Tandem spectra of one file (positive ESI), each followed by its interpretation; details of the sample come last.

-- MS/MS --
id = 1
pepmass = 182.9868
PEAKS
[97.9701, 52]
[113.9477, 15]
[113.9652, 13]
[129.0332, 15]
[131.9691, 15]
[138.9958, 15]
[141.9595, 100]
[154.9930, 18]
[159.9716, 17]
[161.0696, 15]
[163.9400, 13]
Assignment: Likely inorganic or metal-containing ion. Elutes at 0.8 min.

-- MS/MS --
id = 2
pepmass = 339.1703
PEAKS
[112.0892, 13]
[131.1265, 3]
[175.1209, 100] = C11H15N2+
[175.1595, 10]
[190.9012, 7]
[339.1672, 42] = C20H23N2O3+ precursor
Assignment: Ion formula probably C20H23N2O3+. Elutes at 0.8 min.
Ranked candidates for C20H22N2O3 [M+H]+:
O=C(CCN1CCN(c2ccccc2)CC1)c1ccc2c(c1)OCO2 (0.41)
none of these (0.59)

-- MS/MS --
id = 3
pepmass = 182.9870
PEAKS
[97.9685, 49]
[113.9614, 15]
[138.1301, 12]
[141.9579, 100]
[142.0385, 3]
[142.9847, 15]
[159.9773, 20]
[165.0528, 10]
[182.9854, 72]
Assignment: Likely inorganic or metal-containing ion. A better scan would help confirm this. Elutes at 0.8 min.

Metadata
Organism or sample type: Homo sapiens
MS platform: maXis
Study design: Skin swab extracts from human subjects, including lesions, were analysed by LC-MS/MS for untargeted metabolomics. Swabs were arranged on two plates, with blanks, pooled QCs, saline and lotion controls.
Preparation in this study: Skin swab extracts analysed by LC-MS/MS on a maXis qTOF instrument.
Material: skin swab extract
Project: skin swabs
